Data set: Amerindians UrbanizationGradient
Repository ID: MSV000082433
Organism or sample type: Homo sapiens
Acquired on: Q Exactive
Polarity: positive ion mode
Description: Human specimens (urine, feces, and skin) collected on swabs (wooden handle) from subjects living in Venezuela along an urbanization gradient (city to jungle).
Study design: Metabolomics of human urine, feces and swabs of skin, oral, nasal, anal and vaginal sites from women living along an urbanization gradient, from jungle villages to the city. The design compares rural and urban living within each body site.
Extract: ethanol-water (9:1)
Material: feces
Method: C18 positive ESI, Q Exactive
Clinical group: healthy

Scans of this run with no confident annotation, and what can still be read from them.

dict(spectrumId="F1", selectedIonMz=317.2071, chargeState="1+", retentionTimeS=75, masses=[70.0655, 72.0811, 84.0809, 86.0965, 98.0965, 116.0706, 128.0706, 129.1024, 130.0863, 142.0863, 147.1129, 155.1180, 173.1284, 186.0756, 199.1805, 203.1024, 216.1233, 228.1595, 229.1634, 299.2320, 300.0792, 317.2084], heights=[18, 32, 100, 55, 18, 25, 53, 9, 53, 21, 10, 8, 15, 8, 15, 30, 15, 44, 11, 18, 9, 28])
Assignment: Ion C15H29N2O5+, likely [M+H]+ of C15H28N2O5; structure open. This scan alone may not settle the call. Estimated probability 0.70.
Annotated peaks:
  m/z 70.0655 C4H8N+
  m/z 72.0811 C4H10N+
  m/z 84.0809 C5H10N+
  m/z 86.0965 C5H12N+
  m/z 98.0965 C6H12N+
  m/z 116.0706 C5H10NO2+
  m/z 128.0706 C6H10NO2+
  m/z 129.1024 C6H13N2O+
  m/z 130.0863 C6H12NO2+
  m/z 142.0863 C7H12NO2+
  m/z 147.1129 C6H15N2O2+
  m/z 155.1180 C8H15N2O+
  m/z 173.1284 C8H17N2O2+
  m/z 186.0756 C8H12NO4+
  m/z 199.1805 C11H23N2O+
  m/z 203.1024 C8H15N2O4+
  m/z 216.1233 C10H18NO4+
  m/z 228.1595 C12H22NO3+
  m/z 317.2084 C15H29N2O5+ (precursor)

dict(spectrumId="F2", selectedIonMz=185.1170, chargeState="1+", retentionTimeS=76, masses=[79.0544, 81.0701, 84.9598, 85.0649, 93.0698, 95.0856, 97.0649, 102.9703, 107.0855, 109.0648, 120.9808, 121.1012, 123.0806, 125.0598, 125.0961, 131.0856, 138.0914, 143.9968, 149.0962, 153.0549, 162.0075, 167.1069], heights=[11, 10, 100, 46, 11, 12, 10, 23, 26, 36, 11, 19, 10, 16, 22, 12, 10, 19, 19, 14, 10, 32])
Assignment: Ion C10H17O3+, likely [M+H]+ of C10H16O3; structure open. Estimated probability 0.85.
Annotated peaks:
  m/z 79.0544 C6H7+
  m/z 81.0701 C6H9+
  m/z 85.0649 C5H9O+
  m/z 93.0698 C7H9+
  m/z 95.0856 C7H11+
  m/z 97.0649 C6H9O+
  m/z 107.0855 C8H11+
  m/z 109.0648 C7H9O+
  m/z 123.0806 C8H11O+
  m/z 125.0598 C7H9O2+
  m/z 125.0961 C8H13O+
  m/z 131.0856 C10H11+
  m/z 149.0962 C10H13O+
  m/z 167.1069 C10H15O2+

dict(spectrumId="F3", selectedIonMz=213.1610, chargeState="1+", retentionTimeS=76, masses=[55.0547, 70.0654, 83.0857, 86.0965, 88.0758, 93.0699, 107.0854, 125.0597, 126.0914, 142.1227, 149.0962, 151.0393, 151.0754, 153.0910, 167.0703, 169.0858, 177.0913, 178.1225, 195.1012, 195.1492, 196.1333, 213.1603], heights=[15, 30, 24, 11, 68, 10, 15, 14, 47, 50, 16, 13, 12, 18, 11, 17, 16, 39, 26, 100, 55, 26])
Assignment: Best ion formula, uncertain: C11H21N2O2+. Another ion of the same compound would help confirm this. Estimated probability 0.66.
Annotated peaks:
  m/z 55.0547 C4H7+
  m/z 70.0654 C4H8N+
  m/z 83.0857 C6H11+
  m/z 86.0965 C5H12N+
  m/z 88.0758 C4H10NO+
  m/z 93.0699 C7H9+
  m/z 107.0854 C8H11+
  m/z 125.0597 C7H9O2+
  m/z 126.0914 C7H12NO+
  m/z 142.1227 C8H16NO+
  m/z 149.0962 C10H13O+
  m/z 153.0910 C9H13O2+
  m/z 178.1225 C11H16NO+
  m/z 195.1492 C11H19N2O+
  m/z 196.1333 C11H18NO2+
  m/z 213.1603 C11H21N2O2+ (precursor)

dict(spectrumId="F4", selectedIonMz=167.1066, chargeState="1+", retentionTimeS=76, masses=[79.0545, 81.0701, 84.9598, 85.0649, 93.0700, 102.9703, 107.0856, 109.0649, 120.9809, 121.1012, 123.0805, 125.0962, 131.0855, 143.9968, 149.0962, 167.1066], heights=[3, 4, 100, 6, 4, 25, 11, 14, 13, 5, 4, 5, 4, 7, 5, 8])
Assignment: Ion C10H15O2+, likely [M+H]+ of C10H14O2; structure open. Some main peaks are unassigned, so the spectrum may be mixed.

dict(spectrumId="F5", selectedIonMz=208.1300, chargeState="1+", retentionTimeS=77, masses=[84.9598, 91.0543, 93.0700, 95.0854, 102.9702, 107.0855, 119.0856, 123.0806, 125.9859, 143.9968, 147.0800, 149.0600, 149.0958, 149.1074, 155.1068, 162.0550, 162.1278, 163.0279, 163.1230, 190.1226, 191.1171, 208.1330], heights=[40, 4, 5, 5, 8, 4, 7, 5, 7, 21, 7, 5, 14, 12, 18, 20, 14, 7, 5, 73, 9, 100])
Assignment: Low-mass fragments fit 163.1230 C10H15N2+, 149.1074 C9H13N2+, 95.0854 C7H11+.

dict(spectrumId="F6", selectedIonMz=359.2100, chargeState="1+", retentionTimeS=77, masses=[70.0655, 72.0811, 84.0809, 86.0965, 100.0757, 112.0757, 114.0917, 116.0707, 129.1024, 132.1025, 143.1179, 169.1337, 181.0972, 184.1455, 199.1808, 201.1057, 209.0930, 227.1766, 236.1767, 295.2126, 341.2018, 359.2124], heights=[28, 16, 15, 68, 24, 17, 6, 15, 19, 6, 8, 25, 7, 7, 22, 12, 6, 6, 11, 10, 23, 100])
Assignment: Best ion formula, uncertain: C16H31N4O3S+. Estimated probability 0.64.
Annotated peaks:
  m/z 70.0655 C4H8N+
  m/z 72.0811 C4H10N+
  m/z 84.0809 C5H10N+
  m/z 86.0965 C5H12N+
  m/z 100.0757 C5H10NO+
  m/z 112.0757 C6H10NO+
  m/z 114.0917 C6H12NO+
  m/z 116.0707 C5H10NO2+
  m/z 129.1024 C6H13N2O+
  m/z 132.1025 C6H14NO2+
  m/z 143.1179 C7H15N2O+
  m/z 169.1337 C9H17N2O+
  m/z 181.0972 C9H13N2O2+
  m/z 184.1455 C9H18N3O+
  m/z 199.1808 C11H23N2O+
  m/z 201.1057 C9H17N2OS+
  m/z 209.0930 C10H13N2O3+
  m/z 227.1766 C12H23N2O2+
  m/z 236.1767 C13H22N3O+
  m/z 295.2126 C15H27N4O2+
  m/z 341.2018 C16H29N4O2S+
  m/z 359.2124 C16H31N4O3S+ (precursor)

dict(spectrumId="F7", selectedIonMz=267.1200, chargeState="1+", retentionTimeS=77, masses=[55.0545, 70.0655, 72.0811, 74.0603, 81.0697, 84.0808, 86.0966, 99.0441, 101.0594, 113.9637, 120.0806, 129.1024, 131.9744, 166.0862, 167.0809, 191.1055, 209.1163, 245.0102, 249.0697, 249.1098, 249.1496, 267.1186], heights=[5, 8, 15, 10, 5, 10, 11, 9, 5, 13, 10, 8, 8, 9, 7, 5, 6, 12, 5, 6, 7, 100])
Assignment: Mass differences fit H2O to 249.1098. Low-mass fragments fit 120.0806 C8H10N+, 86.0966 C5H12N+, 84.0808 C5H10N+, 81.0697 C6H9+, 74.0603 C3H8NO+, 72.0811 C4H10N+, 70.0655 C4H8N+, 55.0545 C4H7+.

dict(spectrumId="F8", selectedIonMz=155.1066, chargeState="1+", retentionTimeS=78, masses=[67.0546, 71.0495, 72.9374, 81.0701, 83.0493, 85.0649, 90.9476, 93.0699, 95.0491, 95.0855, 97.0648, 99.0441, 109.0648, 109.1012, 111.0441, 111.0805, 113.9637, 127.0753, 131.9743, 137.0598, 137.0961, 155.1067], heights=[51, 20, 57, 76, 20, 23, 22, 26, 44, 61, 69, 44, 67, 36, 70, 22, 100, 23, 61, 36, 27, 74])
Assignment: Ion C9H15O2+, likely [M+H]+ of C9H14O2; structure open. Estimated probability 0.90.
Annotated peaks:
  m/z 67.0546 C5H7+
  m/z 71.0495 C4H7O+
  m/z 81.0701 C6H9+
  m/z 83.0493 C5H7O+
  m/z 85.0649 C5H9O+
  m/z 93.0699 C7H9+
  m/z 95.0491 C6H7O+
  m/z 95.0855 C7H11+
  m/z 97.0648 C6H9O+
  m/z 99.0441 C5H7O2+
  m/z 109.0648 C7H9O+
  m/z 109.1012 C8H13+
  m/z 111.0441 C6H7O2+
  m/z 111.0805 C7H11O+
  m/z 127.0753 C7H11O2+
  m/z 137.0961 C9H13O+
  m/z 155.1067 C9H15O2+ (precursor)

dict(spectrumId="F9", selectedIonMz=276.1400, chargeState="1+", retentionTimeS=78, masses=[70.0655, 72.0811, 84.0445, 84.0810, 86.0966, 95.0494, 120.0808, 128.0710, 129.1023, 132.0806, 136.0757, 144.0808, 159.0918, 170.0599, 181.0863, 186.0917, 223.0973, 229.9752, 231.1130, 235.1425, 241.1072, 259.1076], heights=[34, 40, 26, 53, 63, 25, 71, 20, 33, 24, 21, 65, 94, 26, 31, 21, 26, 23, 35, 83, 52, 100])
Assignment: Low-mass fragments fit 144.0808 C10H10N+, 132.0806 C9H10N+, 120.0808 C8H10N+, 86.0966 C5H12N+, 84.0810 C5H10N+, 84.0445 C4H6NO+, 72.0811 C4H10N+, 70.0655 C4H8N+.

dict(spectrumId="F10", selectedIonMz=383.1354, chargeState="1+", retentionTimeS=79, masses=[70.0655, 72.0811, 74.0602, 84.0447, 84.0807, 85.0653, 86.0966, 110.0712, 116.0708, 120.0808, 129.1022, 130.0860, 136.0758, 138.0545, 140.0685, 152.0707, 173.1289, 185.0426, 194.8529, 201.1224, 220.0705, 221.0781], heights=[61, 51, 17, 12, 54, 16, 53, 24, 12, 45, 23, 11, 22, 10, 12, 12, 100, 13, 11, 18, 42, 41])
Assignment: Candidate ion formulas, none certain: C19H19N4O5+ (94% of fragment height). Low-mass fragments fit 120.0808 C8H10N+, 116.0708 C5H10NO2+, 86.0966 C5H12N+, 85.0653 C5H9O+, 84.0807 C5H10N+, 84.0447 C4H6NO+, 74.0602 C3H8NO+, 72.0811 C4H10N+, 70.0655 C4H8N+.

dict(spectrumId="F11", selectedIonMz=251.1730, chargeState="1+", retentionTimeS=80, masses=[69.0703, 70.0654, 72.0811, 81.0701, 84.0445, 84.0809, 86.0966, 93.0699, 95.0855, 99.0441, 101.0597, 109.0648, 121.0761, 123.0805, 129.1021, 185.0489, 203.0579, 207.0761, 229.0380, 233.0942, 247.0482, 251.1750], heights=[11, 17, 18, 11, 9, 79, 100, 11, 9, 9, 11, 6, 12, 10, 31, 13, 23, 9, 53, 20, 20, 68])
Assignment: Best ion formula, uncertain: C12H24N2NaO2+. Another ion of the same compound would help confirm this. Estimated probability 0.62.
Annotated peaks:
  m/z 69.0703 C5H9+
  m/z 70.0654 C4H8N+
  m/z 72.0811 C4H10N+
  m/z 81.0701 C6H9+
  m/z 84.0445 C4H6NO+
  m/z 84.0809 C5H10N+
  m/z 86.0966 C5H12N+
  m/z 93.0699 C7H9+
  m/z 95.0855 C7H11+
  m/z 99.0441 C5H7O2+
  m/z 101.0597 C5H9O2+
  m/z 109.0648 C7H9O+
  m/z 121.0761 C7H9N2+
  m/z 123.0805 C8H11O+
  m/z 129.1021 C6H13N2O+
  m/z 251.1750 C12H24N2NaO2+ (precursor)

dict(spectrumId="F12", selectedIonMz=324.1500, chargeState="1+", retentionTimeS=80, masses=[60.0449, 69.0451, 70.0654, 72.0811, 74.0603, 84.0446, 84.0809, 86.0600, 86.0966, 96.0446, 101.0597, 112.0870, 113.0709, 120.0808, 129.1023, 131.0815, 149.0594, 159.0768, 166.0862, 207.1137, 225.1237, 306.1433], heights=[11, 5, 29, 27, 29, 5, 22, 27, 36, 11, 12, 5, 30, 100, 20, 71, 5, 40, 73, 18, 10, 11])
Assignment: Candidate ion formulas, none certain: C10H22N5O7+ (92% of fragment height). Low-mass fragments fit 120.0808 C8H10N+, 113.0709 C5H9N2O+, 86.0966 C5H12N+, 86.0600 C4H8NO+, 84.0809 C5H10N+, 84.0446 C4H6NO+, 74.0603 C3H8NO+, 72.0811 C4H10N+, 70.0654 C4H8N+, 60.0449 C2H6NO+.

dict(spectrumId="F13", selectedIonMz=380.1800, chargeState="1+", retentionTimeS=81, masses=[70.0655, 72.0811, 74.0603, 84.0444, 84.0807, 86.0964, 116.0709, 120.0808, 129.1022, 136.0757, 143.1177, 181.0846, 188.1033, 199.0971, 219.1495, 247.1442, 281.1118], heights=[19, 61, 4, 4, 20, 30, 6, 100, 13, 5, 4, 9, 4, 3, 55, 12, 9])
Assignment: Tentatively Val-Phe-Asp, CC(C)C(N)C(=O)NC(Cc1ccccc1)C(=O)NC(CC(=O)O)C(=O)O or a related isomer (C18H25N3O6, [M+H]+). Likely class: Polypeptides. Estimated probability 0.63.
Structure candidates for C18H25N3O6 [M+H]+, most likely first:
  Val-Phe-Asp, CC(C)C(N)C(=O)NC(Cc1ccccc1)C(=O)NC(CC(=O)O)C(=O)O (0.63)
  something else (0.37)
Annotated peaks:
  m/z 70.0655 C4H8N+
  m/z 72.0811 C4H10N+
  m/z 74.0603 C3H8NO+
  m/z 84.0444 C4H6NO+
  m/z 84.0807 C5H10N+
  m/z 86.0964 C5H12N+
  m/z 116.0709 C5H10NO2+
  m/z 120.0808 C8H10N+
  m/z 129.1022 C6H13N2O+
  m/z 136.0757 C8H10NO+
  m/z 143.1177 C7H15N2O+
  m/z 219.1495 C13H19N2O+
  m/z 247.1442 C14H19N2O2+
  m/z 281.1118 C13H17N2O5+

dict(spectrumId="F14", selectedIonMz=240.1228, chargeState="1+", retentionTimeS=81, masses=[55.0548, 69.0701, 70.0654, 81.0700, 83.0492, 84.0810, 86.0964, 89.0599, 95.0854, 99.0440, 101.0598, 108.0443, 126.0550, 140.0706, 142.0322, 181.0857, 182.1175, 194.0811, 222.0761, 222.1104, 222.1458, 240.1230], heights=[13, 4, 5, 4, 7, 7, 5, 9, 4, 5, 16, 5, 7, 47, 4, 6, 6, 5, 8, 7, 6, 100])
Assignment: Ion C12H18NO4+, likely [M+H]+ of C12H17NO4; structure open. Estimated probability 0.83.
Annotated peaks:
  m/z 55.0548 C4H7+
  m/z 69.0701 C5H9+
  m/z 70.0654 C4H8N+
  m/z 81.0700 C6H9+
  m/z 83.0492 C5H7O+
  m/z 84.0810 C5H10N+
  m/z 86.0964 C5H12N+
  m/z 89.0599 C4H9O2+
  m/z 95.0854 C7H11+
  m/z 99.0440 C5H7O2+
  m/z 101.0598 C5H9O2+
  m/z 108.0443 C6H6NO+
  m/z 126.0550 C6H8NO2+
  m/z 140.0706 C7H10NO2+
  m/z 181.0857 C10H13O3+
  m/z 182.1175 C10H16NO2+
  m/z 194.0811 C10H12NO3+
  m/z 240.1230 C12H18NO4+ (precursor)

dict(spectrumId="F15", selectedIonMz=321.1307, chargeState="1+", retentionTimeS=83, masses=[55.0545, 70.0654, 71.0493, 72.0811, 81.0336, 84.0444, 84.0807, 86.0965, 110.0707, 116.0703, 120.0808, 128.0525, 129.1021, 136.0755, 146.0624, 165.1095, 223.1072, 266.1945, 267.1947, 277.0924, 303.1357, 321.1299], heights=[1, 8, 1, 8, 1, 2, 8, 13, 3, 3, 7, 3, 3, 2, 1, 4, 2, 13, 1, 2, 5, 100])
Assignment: Low-mass fragments fit 120.0808 C8H10N+, 116.0703 C5H10NO2+, 110.0707 C5H8N3+, 86.0965 C5H12N+, 84.0807 C5H10N+, 84.0444 C4H6NO+, 72.0811 C4H10N+, 70.0654 C4H8N+, 55.0545 C4H7+.

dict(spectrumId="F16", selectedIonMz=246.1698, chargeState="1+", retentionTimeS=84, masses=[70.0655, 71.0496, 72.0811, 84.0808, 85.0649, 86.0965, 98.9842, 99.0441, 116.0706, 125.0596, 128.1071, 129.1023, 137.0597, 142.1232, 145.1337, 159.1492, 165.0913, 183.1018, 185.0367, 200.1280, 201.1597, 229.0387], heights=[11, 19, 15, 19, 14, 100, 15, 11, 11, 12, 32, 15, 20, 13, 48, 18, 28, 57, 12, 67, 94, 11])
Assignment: Best ion formula, uncertain: C12H24NO4+. Estimated probability 0.85.
Annotated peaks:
  m/z 70.0655 C4H8N+
  m/z 71.0496 C4H7O+
  m/z 72.0811 C4H10N+
  m/z 84.0808 C5H10N+
  m/z 85.0649 C5H9O+
  m/z 86.0965 C5H12N+
  m/z 99.0441 C5H7O2+
  m/z 116.0706 C5H10NO2+
  m/z 125.0596 C7H9O2+
  m/z 128.1071 C7H14NO+
  m/z 142.1232 C8H16NO+
  m/z 165.0913 C10H13O2+
  m/z 183.1018 C10H15O3+
  m/z 200.1280 C10H18NO3+

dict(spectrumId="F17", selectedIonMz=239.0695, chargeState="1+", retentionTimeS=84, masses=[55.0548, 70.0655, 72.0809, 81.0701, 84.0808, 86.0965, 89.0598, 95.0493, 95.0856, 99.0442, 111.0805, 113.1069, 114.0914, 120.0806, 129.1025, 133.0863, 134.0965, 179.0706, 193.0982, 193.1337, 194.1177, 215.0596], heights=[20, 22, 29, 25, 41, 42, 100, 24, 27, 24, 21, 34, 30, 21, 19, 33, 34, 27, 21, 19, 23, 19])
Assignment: Low-mass fragments fit 134.0965 C9H12N+, 120.0806 C8H10N+, 113.1069 C6H13N2+, 95.0856 C7H11+, 89.0598 C4H9O2+, 86.0965 C5H12N+, 84.0808 C5H10N+, 81.0701 C6H9+, 72.0809 C4H10N+, 70.0655 C4H8N+, 55.0548 C4H7+.

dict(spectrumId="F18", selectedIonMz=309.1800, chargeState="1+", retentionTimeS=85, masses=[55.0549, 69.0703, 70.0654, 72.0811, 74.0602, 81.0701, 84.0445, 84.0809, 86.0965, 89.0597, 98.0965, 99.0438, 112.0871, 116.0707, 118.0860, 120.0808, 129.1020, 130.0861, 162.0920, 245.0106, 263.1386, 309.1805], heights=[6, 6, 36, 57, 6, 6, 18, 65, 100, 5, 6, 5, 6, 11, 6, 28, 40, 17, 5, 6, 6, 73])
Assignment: Ion C16H25N2O4+, likely [M+H]+ of C16H24N2O4; structure open. Estimated probability 0.72.
Annotated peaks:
  m/z 55.0549 C4H7+
  m/z 69.0703 C5H9+
  m/z 70.0654 C4H8N+
  m/z 72.0811 C4H10N+
  m/z 74.0602 C3H8NO+
  m/z 81.0701 C6H9+
  m/z 84.0445 C4H6NO+
  m/z 84.0809 C5H10N+
  m/z 86.0965 C5H12N+
  m/z 98.0965 C6H12N+
  m/z 99.0438 C5H7O2+
  m/z 116.0707 C5H10NO2+
  m/z 118.0860 C5H12NO2+
  m/z 120.0808 C8H10N+
  m/z 129.1020 C6H13N2O+
  m/z 130.0861 C6H12NO2+
  m/z 162.0920 C10H12NO+
  m/z 263.1386 C14H19N2O3+
  m/z 309.1805 C16H25N2O4+ (precursor)

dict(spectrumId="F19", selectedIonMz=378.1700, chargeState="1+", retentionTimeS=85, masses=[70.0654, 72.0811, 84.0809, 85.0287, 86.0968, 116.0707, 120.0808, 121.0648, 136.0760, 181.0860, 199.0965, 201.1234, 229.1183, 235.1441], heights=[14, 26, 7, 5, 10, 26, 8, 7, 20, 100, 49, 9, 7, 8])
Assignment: Low-mass fragments fit 120.0808 C8H10N+, 116.0707 C5H10NO2+, 86.0968 C5H12N+, 84.0809 C5H10N+, 72.0811 C4H10N+, 70.0654 C4H8N+.

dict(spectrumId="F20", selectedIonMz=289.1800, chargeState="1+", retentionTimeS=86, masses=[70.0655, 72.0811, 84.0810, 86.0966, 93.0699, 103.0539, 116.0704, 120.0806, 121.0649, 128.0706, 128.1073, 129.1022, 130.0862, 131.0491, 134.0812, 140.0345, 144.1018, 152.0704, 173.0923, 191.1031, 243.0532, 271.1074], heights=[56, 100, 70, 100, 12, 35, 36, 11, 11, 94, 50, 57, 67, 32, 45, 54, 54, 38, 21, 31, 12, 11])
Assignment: Low-mass fragments fit 103.0539 C8H7+, 93.0699 C7H9+, 86.0966 C5H12N+, 84.0810 C5H10N+, 72.0811 C4H10N+, 70.0655 C4H8N+.

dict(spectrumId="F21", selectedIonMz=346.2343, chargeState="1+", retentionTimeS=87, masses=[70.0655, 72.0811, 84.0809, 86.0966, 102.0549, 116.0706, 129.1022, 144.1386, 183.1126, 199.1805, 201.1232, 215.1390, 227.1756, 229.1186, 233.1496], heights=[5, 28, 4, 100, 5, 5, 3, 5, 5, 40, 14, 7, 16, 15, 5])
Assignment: Tentatively Leu-Leu-Thr, CC(C)CC(N)C(=O)NC(CC(C)C)C(=O)NC(C(=O)O)C(C)O or a related isomer (C16H31N3O5, [M+H]+). Likely class: Polypeptides. Estimated probability 0.50.
Annotated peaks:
  m/z 70.0655 C4H8N+
  m/z 72.0811 C4H10N+
  m/z 86.0966 C5H12N+
  m/z 102.0549 C4H8NO2+
  m/z 116.0706 C5H10NO2+
  m/z 144.1386 C8H18NO+
  m/z 183.1126 C9H15N2O2+
  m/z 199.1805 C11H23N2O+
  m/z 201.1232 C9H17N2O3+
  m/z 215.1390 C10H19N2O3+
  m/z 227.1756 C12H23N2O2+
  m/z 229.1186 C10H17N2O4+
  m/z 233.1496 C10H21N2O4+

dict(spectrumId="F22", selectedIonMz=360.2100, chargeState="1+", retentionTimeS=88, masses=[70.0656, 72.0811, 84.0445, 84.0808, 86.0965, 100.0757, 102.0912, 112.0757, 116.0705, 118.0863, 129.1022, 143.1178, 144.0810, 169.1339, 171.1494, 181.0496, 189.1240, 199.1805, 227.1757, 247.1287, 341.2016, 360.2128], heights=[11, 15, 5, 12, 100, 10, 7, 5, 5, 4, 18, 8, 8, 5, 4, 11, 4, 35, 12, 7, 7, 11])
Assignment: Ion C16H30N3O6+, likely [M+H]+ of C16H29N3O6; structure open. Estimated probability 0.94.
Structure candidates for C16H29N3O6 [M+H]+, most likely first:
  Ile-Ile-Asp, CCC(C)C(N)C(=O)NC(C(=O)NC(CC(=O)O)C(=O)O)C(C)CC (0.11)
  Ile-Leu-Asp, CCC(C)C(N)C(=O)NC(CC(C)C)C(=O)NC(CC(=O)O)C(=O)O (0.09)
  Leu-Ile-Asp, CCC(C)C(NC(=O)C(N)CC(C)C)C(=O)NC(CC(=O)O)C(=O)O (0.08)
  Leu-Leu-Asp, CC(C)CC(N)C(=O)NC(CC(C)C)C(=O)NC(CC(=O)O)C(=O)O (0.06)
  something else (0.66)
Annotated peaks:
  m/z 70.0656 C4H8N+
  m/z 72.0811 C4H10N+
  m/z 84.0445 C4H6NO+
  m/z 84.0808 C5H10N+
  m/z 86.0965 C5H12N+
  m/z 100.0757 C5H10NO+
  m/z 102.0912 C5H12NO+
  m/z 112.0757 C6H10NO+
  m/z 116.0705 C5H10NO2+
  m/z 118.0863 C5H12NO2+
  m/z 129.1022 C6H13N2O+
  m/z 143.1178 C7H15N2O+
  m/z 144.0810 C10H10N+
  m/z 169.1339 C9H17N2O+
  m/z 171.1494 C9H19N2O+
  m/z 181.0496 C9H9O4+
  m/z 189.1240 C8H17N2O3+
  m/z 199.1805 C11H23N2O+
  m/z 227.1757 C12H23N2O2+
  m/z 247.1287 C10H19N2O5+
  m/z 360.2128 C16H30N3O6+ (precursor)
